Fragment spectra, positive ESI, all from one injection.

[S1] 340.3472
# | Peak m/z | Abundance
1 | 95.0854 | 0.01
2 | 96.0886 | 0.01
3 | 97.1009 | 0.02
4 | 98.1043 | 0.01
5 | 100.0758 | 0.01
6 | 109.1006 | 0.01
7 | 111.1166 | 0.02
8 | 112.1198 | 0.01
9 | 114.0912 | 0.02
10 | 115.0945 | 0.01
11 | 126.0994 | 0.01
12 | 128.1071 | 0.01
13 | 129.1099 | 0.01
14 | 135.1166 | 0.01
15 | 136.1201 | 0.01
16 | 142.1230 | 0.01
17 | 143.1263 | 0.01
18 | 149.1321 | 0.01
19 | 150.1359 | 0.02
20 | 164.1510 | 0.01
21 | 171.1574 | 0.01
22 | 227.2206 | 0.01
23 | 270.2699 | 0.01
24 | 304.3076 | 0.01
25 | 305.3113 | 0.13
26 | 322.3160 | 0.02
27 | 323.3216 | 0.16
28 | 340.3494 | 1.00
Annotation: Tentative composition C22H44NO+. What was isolated is the M+2 isotope of that ion. Observed at 13.8 min.

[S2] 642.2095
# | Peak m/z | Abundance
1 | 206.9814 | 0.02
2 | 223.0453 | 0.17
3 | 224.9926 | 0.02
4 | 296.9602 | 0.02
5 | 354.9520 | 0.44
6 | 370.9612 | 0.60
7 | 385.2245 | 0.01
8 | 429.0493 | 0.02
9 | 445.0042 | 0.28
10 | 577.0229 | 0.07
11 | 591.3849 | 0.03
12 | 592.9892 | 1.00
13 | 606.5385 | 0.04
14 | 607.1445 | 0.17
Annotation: Reads as siloxane background ion. This scan alone may not settle the call. Observed at 13.1 min.

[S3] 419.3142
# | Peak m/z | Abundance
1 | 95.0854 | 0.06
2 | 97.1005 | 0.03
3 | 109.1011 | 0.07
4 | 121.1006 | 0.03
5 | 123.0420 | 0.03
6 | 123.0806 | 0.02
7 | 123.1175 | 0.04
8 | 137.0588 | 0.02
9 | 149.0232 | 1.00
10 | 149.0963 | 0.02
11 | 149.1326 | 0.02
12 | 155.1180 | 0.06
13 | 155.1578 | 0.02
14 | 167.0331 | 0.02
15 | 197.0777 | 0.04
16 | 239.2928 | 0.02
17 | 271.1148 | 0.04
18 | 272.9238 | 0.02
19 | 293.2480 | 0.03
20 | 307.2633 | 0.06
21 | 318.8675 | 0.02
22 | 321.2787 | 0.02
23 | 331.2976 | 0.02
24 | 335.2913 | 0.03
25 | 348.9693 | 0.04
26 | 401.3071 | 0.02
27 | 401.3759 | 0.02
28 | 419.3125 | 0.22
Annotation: Likely formula C26H42O4 ([M+H]+, ion C26H43O4+). Likely class: Benzene and substituted derivatives. Observed at 13.3 min.
Possible structures for C26H42O4 [M+H]+ (probability): 2-(16-methylheptadecoxycarbonyl)benzoic acid, CC(C)CCCCCCCCCCCCCCCOC(=O)c1ccccc1C(=O)O: 9% | Diisononyl phthalate, CC(C)CCCCCCOC(=O)c1ccccc1C(=O)OCCCCCCC(C)C: 8% | 2-octadecoxycarbonylbenzoic acid, CCCCCCCCCCCCCCCCCCOC(=O)c1ccccc1C(=O)O: 5% | 2-(2,15-dimethylhexadecan-8-yloxycarbonyl)benzoic acid, CC(C)CCCCCCC(CCCCCC(C)C)OC(=O)c1ccccc1C(=O)O: 3% | none of these: 75%

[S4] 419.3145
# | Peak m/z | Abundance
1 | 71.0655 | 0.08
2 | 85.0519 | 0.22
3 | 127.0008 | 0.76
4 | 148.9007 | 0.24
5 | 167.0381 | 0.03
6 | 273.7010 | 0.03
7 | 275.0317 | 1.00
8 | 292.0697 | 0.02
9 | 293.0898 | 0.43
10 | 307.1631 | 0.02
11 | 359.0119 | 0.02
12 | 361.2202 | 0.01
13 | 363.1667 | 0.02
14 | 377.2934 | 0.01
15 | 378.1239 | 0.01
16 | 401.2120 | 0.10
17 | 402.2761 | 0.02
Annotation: Ion formula C26H43O4+; adduct and structure open. This scan alone may not settle the call. Much of the strong signal is not assigned to this ion. Observed at 13.7 min.

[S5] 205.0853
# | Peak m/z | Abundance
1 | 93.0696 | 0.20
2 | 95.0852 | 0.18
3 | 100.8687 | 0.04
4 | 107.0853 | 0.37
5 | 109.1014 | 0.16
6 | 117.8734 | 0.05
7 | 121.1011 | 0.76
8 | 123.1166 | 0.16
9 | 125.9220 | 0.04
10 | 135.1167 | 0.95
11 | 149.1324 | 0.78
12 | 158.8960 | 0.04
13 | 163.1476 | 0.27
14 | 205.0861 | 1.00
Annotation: Ion formula C12H13O3+; adduct and structure open. Observed at 13.9 min.

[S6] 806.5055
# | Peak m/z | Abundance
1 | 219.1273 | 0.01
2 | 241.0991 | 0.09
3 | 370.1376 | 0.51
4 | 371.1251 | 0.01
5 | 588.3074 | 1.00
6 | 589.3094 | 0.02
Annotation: Likely formula C48H69N3O6 ([M+Na]+, ion C48H69N3NaO6+). Likely class: Benzene and substituted derivatives. This scan alone may not settle the call. Observed at 14.1 min.
Possible structures for C48H69N3O6 [M+Na]+ (probability): Irganox 3114, CC(C)(C)c1cc(Cn2c(=O)n(Cc3cc(C(C)(C)C)c(O)c(C(C)(C)C)c3)c(=O)n(Cc3cc(C(C)(C)C)c(O)c(C(C)(C)C)c3)c2=O)cc(C(C)(C)C)c1O: 30% | none of these: 70%

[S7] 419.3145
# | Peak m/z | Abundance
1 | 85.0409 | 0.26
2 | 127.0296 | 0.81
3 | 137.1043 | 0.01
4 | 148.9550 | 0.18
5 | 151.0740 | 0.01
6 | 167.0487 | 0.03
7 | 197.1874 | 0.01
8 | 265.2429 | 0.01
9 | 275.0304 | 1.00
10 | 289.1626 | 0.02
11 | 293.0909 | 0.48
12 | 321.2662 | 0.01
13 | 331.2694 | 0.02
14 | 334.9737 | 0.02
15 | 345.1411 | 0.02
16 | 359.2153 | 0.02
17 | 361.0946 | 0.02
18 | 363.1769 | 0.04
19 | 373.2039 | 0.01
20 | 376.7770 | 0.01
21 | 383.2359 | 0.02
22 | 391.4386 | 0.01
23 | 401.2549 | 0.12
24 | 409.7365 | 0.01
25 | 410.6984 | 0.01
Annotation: Ion formula C26H43O4+; adduct and structure open. This scan alone may not settle the call. Much of the strong signal is not assigned to this ion. Observed at 13.5 min.

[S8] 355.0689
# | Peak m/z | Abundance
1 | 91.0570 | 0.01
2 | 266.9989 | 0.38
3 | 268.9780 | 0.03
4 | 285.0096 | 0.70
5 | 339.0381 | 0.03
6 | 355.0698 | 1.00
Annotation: Reads as siloxane background ion. Observed at 13.7 min.

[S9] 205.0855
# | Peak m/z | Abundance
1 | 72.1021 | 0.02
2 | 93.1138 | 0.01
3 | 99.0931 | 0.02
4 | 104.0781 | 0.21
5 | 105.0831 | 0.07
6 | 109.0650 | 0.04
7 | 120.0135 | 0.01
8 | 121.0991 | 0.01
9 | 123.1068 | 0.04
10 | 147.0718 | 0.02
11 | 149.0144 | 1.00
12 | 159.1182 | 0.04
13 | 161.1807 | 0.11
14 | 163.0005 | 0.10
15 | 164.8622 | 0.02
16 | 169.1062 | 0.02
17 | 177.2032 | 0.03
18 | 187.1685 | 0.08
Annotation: Ion formula C12H13O3+; adduct and structure open. This scan alone may not settle the call. Much of the strong signal is not assigned to this ion. Observed at 13.4 min.

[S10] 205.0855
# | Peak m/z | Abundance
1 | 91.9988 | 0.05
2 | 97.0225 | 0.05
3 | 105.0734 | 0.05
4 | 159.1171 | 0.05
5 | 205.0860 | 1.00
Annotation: Tentative composition C12H13O3+. This scan alone may not settle the call. Observed at 13.4 min.

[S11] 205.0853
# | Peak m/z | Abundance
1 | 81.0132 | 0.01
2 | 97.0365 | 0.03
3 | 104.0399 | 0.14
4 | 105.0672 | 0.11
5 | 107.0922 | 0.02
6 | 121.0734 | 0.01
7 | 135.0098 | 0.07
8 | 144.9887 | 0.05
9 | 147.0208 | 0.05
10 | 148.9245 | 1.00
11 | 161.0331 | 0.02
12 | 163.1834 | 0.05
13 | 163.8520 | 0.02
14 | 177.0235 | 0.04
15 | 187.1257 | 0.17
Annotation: Tentative composition C12H13O3+. This scan alone may not settle the call. Much of the strong signal is not assigned to this ion. Observed at 14.0 min.

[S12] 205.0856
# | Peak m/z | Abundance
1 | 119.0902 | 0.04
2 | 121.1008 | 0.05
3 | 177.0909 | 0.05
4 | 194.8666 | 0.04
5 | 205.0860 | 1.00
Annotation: Likely formula C12H12O3 ([M+H]+, ion C12H13O3+). Observed at 13.6 min.
Possible structures for C12H12O3 [M+H]+ (probability): 2,4,6-trimethylbenzene-1,3,5-tricarbaldehyde, Cc1c(C=O)c(C)c(C=O)c(C)c1C=O: 36% | 3,5,6-trimethylbenzene-1,2,4-tricarbaldehyde, Cc1c(C)c(C=O)c(C=O)c(C)c1C=O: 18% | 4-methoxy-6,7-dimethyl-1-benzofuran-5-carbaldehyde, COc1c(C=O)c(C)c(C)c2occc12: 10% | none of these: 36%

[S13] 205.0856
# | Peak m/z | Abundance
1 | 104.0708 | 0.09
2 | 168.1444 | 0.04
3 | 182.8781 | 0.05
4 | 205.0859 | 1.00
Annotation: Ion formula C12H13O3+; adduct and structure open. This scan alone may not settle the call. Observed at 13.2 min.

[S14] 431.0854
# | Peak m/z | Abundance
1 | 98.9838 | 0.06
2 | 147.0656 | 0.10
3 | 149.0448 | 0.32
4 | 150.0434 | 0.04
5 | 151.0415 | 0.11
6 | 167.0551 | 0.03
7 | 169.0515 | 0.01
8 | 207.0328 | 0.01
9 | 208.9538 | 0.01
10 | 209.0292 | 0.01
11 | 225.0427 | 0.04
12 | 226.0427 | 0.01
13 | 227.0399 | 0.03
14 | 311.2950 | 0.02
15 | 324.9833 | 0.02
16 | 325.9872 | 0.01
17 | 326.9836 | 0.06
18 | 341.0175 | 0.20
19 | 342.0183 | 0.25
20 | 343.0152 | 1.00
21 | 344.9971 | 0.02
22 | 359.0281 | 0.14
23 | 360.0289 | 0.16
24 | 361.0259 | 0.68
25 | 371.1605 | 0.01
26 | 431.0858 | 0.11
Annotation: Reads as metal adduct ion. Observed at 13.3 min.

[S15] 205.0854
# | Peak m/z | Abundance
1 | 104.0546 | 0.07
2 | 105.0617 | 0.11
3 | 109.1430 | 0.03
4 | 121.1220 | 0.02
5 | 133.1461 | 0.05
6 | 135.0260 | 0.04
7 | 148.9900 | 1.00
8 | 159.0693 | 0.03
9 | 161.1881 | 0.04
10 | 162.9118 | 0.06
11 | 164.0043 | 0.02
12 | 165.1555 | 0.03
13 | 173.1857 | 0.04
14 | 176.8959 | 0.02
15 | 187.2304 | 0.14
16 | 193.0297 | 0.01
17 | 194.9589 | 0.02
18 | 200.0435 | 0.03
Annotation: Tentative composition C12H13O3+. This scan alone may not settle the call. Much of the strong signal is not assigned to this ion. Observed at 13.1 min.

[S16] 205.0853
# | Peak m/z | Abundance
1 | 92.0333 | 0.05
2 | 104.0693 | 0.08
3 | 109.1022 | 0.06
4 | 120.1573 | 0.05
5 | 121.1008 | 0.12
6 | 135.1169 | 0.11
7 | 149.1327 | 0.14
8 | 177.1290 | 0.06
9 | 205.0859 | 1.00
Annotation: Ion formula C12H13O3+; adduct and structure open. This scan alone may not settle the call. Observed at 14.0 min.

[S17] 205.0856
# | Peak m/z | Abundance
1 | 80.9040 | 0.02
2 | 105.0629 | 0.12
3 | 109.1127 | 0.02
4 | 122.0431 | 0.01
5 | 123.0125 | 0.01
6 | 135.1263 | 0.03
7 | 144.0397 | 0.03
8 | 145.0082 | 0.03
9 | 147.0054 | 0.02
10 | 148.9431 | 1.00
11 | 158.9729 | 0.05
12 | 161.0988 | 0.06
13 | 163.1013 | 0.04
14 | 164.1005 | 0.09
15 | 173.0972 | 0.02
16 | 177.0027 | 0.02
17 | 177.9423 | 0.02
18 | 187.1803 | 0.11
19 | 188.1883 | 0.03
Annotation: Ion formula C12H13O3+; adduct and structure open. This scan alone may not settle the call. Much of the strong signal is not assigned to this ion. Observed at 13.6 min.

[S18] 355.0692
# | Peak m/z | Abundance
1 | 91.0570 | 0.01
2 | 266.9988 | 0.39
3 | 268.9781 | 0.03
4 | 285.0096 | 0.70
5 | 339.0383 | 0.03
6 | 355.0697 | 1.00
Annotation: Reads as siloxane background ion. Observed at 13.5 min.

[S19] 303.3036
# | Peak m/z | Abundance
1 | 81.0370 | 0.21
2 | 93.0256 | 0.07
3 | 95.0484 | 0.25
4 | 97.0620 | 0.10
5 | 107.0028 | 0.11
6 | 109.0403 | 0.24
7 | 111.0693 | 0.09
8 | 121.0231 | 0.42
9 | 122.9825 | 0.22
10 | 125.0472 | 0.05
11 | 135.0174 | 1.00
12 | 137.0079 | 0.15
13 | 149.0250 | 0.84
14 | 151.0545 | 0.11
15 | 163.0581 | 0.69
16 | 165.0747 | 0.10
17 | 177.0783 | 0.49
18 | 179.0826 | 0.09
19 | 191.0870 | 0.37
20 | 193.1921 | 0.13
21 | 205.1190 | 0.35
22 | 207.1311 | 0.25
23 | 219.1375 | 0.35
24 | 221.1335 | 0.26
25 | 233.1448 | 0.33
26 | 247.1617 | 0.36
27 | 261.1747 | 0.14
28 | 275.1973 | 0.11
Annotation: Ion formula C22H39+; adduct and structure open. This scan alone may not settle the call. Much of the strong signal is not assigned to this ion. Observed at 13.8 min.

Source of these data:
MS platform: LTQ Velos ETD
Run type: pooled QC
Method: LC-MS/MS lipidomics positive mode
Project: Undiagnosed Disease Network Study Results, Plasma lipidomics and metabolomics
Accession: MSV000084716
